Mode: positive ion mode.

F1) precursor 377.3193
57.069	15	C4H9+
67.054	13	C5H7+
69.069	100	C5H9+
81.070	16	C6H9+
83.085	15	C6H11+
109.100	8	C8H13+
121.100	11
123.116	13	C9H15+
129.069	5	C10H9+
133.101	8	C10H13+
135.114	3
157.102	13	C12H13+
171.117	6	C13H15+
181.096	6
183.120	4
195.115	4
197.128	5
209.131	6
211.150	10
213.164	7	C16H21+
215.177	5
223.148	10	C17H19+
225.163	4	C17H21+
251.181	21
252.185	8
253.193	7
307.239	11
377.321	20	precursor
ID: Ion C28H41+, likely [M+H-2H2O]+ of C28H44O2; structure open. Class: Steroids and steroid derivatives. (p = 0.81). RT = 9.4 min.
Chance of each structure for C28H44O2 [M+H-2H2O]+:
- 5,6-Epoxyergosterol, CC(C)C(C)C=CC(C)C1CCC2C3=CC4OC45CC(O)CCC5(C)C3CCC21C 0.10
- CC(C)C(C)C=CC(C)C1CCC2C3=CCC4(O)CC(O)CCC4(C)C3=CCC21C (in silico) 0.04
- CC(C)C(C)C=CC(C)C1CCC2C3=CC(O)C4=CC(O)CCC4(C)C3CCC21C (in silico) 0.04
- not listed 0.82

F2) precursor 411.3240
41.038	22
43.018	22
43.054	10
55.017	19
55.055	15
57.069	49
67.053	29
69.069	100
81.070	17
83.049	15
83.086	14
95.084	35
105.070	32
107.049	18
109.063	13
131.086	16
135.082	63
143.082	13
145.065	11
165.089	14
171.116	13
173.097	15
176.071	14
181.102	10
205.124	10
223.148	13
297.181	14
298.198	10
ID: The ion is C28H43O2+. This scan alone may not settle the call. RT = 9.4 min

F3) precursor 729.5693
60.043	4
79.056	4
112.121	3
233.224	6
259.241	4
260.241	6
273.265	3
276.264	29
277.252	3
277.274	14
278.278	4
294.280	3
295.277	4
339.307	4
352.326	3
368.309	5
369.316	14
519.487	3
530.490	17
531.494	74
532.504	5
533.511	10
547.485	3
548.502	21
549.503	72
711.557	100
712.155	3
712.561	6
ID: Ion formula probably C41H78NO9+. Class: Sphingolipids. What was isolated is the M+1 isotope of that ion. (p = 0.89). RT = 9.8 min

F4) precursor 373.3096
81.070	40	C6H9+
85.064	18	C5H9O+
95.084	29
107.084	14
109.100	54	C8H13+
121.102	11
135.081	14	C9H11O+
135.117	31	C10H15+
137.131	15
149.096	33	C10H13O+
151.112	18	C10H15O+
159.118	12
161.131	16
163.110	19
165.125	11
189.126	11	C13H17O+
191.181	19
201.161	12
215.178	14
217.195	40	C16H25+
219.210	32	C16H27+
233.150	13
243.171	12
257.226	71	C19H29+
275.239	20
337.291	28
355.297	95
373.309	100	precursor
ID: The ion is C25H41O2+. (p = 0.96). RT = 9.3 min

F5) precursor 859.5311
67.054	20	C5H7+
69.069	11
71.047	4
79.054	7	C6H7+
81.070	16	C6H9+
83.086	12	C6H11+
93.070	9	C7H9+
95.085	12	C7H11+
105.070	4
109.101	30	C8H13+
121.103	7
123.116	14	C9H15+
127.113	5
135.118	8	C10H15+
137.132	5	C10H17+
149.133	5
161.131	4
163.149	8
175.149	8	C13H19+
179.175	5
189.165	4
207.175	5	C14H23O+
245.224	12
263.235	19
337.273	7	C21H37O3+
599.503	100	C39H67O4+
600.508	18
795.427	4
ID: Ion C45H80O13P+, likely [M+H]+ of C45H79O13P; structure open. Class: Glycerophospholipids. (p = 0.74). RT = 9.6 min

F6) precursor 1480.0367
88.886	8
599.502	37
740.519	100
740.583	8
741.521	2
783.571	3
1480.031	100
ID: The ion is C82H149N2O16P2+. This ion alone may not settle the call. Some main peaks are unassigned, so the spectrum may be mixed. RT = 10.1 min

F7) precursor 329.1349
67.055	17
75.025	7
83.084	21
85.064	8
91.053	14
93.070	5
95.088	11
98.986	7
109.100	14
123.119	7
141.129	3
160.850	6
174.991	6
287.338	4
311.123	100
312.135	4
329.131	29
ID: Ion formula probably C17H22NaO5+. This scan alone may not settle the call. RT = 9.1 min

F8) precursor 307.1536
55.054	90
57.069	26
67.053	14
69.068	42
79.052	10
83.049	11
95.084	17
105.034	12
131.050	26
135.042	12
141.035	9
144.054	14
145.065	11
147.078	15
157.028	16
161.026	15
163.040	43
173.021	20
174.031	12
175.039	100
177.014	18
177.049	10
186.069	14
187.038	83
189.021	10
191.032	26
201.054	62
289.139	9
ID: The ion is C17H23O5+. This scan alone may not settle the call. RT = 10.6 min

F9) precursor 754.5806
56.049	5	C3H6N+
69.070	6	C5H9+
70.066	5	C4H8N+
81.070	5	C6H9+
83.084	9
95.086	8	C7H11+
96.081	5	C6H10N+
97.101	18	C7H13+
107.085	6	C8H11+
109.100	7	C8H13+
119.084	9
133.101	14	C10H13+
135.118	8	C10H15+
147.117	9	C11H15+
149.132	6	C11H17+
184.075	5	C12H10NO+
259.243	7	C19H31+
263.237	8	C18H31O+
276.268	100	C19H34N+
277.270	6
280.262	46	C18H34NO+
294.276	6
346.308	6
376.320	20	C24H42NO2+
510.503	18	C36H64N+
526.500	13	C36H64NO+
538.499	14
556.505	12
ID: Ion C43H80NO9+, likely [M+H]+ of C43H79NO9; structure open. (p = 0.89). RT = 10.1 min

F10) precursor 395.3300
41.037	6
57.069	35	C4H9+
69.070	100	C5H9+
81.070	6	C6H9+
83.086	6	C6H11+
95.084	4
109.100	17	C8H13+
111.118	3
125.133	7	C9H17+
157.101	9	C12H13+
159.115	5
171.116	9
173.134	5
183.117	5	C14H15+
191.176	4
199.147	5
209.132	5	C16H17+
212.154	3
223.149	5
229.156	4
243.171	4
251.176	9
253.192	11
269.191	5	C19H25O+
269.222	4
293.225	5	C22H29+
377.323	7
395.327	5	precursor
ID: Ion C28H43O+, likely [M+H]+ of C28H42O; structure open. Class: Steroids and steroid derivatives. (p = 0.74). RT = 9.4 min.
Chance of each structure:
- CC(C)C(C)C=CC(C)C1CC=C2C3=C(CCC21C)C1(C)CCC(O)CC1=CC3 as [M+H]+ 0.17
- Cerevisterol, CC(C)C(C)C=CC(C)C1CCC2C3=CC(O)C4(O)CC(O)CCC4(C)C3CCC21C as [M+H-2H2O]+ 0.14
- not listed 0.69

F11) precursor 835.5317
57.069	15
67.055	5	C5H7+
69.069	12
71.085	13	C5H11+
81.070	25	C6H9+
83.086	9	C6H11+
85.065	3
85.101	6	C6H13+
93.069	5	C7H9+
95.084	24
97.100	5
99.079	4
109.101	16	C8H13+
121.099	3
123.116	15	C9H15+
135.114	3
147.114	3
149.132	7	C11H17+
155.008	3
163.150	3
175.149	8
239.240	4
245.224	6
263.238	5
313.270	4
337.271	4
575.503	100	C37H67O4+
576.503	5
ID: Ion C43H80O13P+, likely [M+H]+ of C43H79O13P; structure open. Class: Glycerophospholipids. (p = 0.74). RT = 9.7 min

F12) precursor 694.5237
81.070	14	C6H9+
86.061	10
87.042	9
95.084	23
109.025	13
114.054	9	C5H8NO2+
119.087	8
124.076	23	C7H10NO+
136.076	9	C8H10NO+
147.114	16
171.094	16
179.110	9
196.207	9
206.188	15
207.207	19
238.217	59	C15H28NO+
245.224	12
250.218	9
252.233	15
262.252	100	C18H32N+
276.267	42	C19H34N+
280.229	11
304.259	15
316.263	15	C21H34NO+
346.313	19
468.463	9
484.449	23	C33H58NO+
496.456	16
ID: A weak lead: HexCer 34:4;O2, C40H71NO8, [M+H]+. (p = 0.54). RT = 9.5 min

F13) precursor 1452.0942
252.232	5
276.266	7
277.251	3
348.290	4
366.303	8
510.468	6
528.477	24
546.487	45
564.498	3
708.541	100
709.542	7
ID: The ion is C82H151N2O18+. This ion alone may not settle the call. Some main peaks are unassigned, so the spectrum may be mixed. RT = 9.7 min

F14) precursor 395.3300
41.037	16
43.054	3
55.054	7	C4H7+
57.069	7	C4H9+
67.053	4
69.069	100	C5H9+
71.085	4
79.054	5	C6H7+
81.070	10	C6H9+
83.085	14	C6H11+
93.069	3
95.085	6	C7H11+
105.070	3
109.100	5	C8H13+
119.084	2
121.102	2
129.072	2
133.101	3
143.086	3
155.085	4	C12H11+
157.101	7	C12H13+
159.115	4
167.086	2
169.101	6	C13H13+
171.116	3
182.110	2
183.115	4
195.115	3
ID: Ion C28H43O+, likely [M+H]+ of C28H42O; structure open. (p = 0.80). RT = 10.3 min.
Chance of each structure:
- CC(C)C(C)C=CC(C)C1CC=C2C3=C(CCC21C)C1(C)CCC(O)CC1=CC3 as [M+H]+ 0.30
- Cc1c2c(cc3c1CCC1(C)C3CCC1C(C)C=CC(C)C(C)C)CC(O)CC2 as [M+H]+ 0.08
- Cerevisterol, CC(C)C(C)C=CC(C)C1CCC2C3=CC(O)C4(O)CC(O)CCC4(C)C3CCC21C as [M+H-2H2O]+ 0.05
- not listed 0.57

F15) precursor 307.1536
43.053	19
55.054	100	C4H7+
57.069	21	C4H9+
69.069	39	C5H9+
81.070	11	C6H9+
91.054	26	C7H7+
105.070	13	C8H9+
118.042	10
119.050	17	C8H7O+
131.047	13
135.042	9
145.028	13	C9H5O2+
147.044	14	C9H7O2+
149.023	13	C8H5O3+
157.028	29
162.029	15
163.040	26	C9H7O3+
173.022	60
174.030	17
174.067	15	C11H10O2+•
175.038	49	C10H7O3+
186.064	11
187.039	89
189.056	13
191.035	31
201.053	47
228.075	15
261.149	11	C16H21O3+ (loss of CH2O2)
ID: The ion is C17H23O5+. This scan alone may not settle the call. (p = 0.97). RT = 10.0 min

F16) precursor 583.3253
134.043	2
301.142	100	C18H21O4+
302.146	4
319.154	13	C18H23O5+
347.266	3
565.313	27	C34H45O7+ (loss of H2O)
583.321	25	precursor
ID: Ion formula probably C34H47O8+. (p = 0.70). RT = 9.3 min.
Chance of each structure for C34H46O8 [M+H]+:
- CC(C)C(=O)Oc1ccc(CC(C)C(C)Cc2ccc(OC(=O)C(C)C)c(OC(=O)C(C)C)c2)cc1OC(=O)C(C)C 0.37
- CCCC(=O)Oc1ccc(CC(C)C(C)Cc2ccc(OC(=O)CCC)c(OC(=O)CCC)c2)cc1OC(=O)CCC 0.08
- not listed 0.55

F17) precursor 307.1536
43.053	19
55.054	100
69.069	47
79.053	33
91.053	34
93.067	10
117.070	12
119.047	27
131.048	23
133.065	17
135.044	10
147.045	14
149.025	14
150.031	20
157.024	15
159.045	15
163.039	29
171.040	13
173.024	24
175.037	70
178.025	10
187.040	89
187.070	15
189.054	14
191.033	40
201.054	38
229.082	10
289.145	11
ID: The ion is C17H23O5+. This scan alone may not settle the call. RT = 9.6 min

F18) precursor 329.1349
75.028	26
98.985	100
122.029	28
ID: Ion C17H22NaO5+, likely [M+Na]+ of C17H22O5; structure open. This ion alone may not settle the call. (p = 0.87). RT = 9.4 min

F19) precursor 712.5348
57.032	6
60.043	13	C2H6NO+
67.054	13	C5H7+
69.069	20	C5H9+
79.053	7	C6H7+
83.084	9
93.069	7	C7H9+
94.066	6	C6H8N+
95.084	19	C7H11+
97.100	6	C7H13+
109.101	14	C8H13+
119.086	8	C9H11+
123.116	8	C9H15+
133.100	14
185.075	8
219.206	7
238.216	17	C15H28NO+
252.232	25	C16H30NO+
259.242	9	C19H31+
262.252	100	C18H32N+
276.268	18	C19H34N+
280.263	23	C18H34NO+
294.274	7
328.256	6
468.456	22	C33H58N+
484.450	30	C33H58NO+
496.447	20
514.463	12	C34H60NO2+
ID: Likely the lipid HexCer 34:3;O3 (C40H73NO9, [M+H]+). (p = 0.83). RT = 9.6 min

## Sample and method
Sample origin: Penicillium atrosanguineum
Mass spectrometer: 6545 Q-TOF LC/MS
Preparation in this study: Fungal culture extracts analysed by LC-MS on an Agilent 6545 Q-TOF.
Title: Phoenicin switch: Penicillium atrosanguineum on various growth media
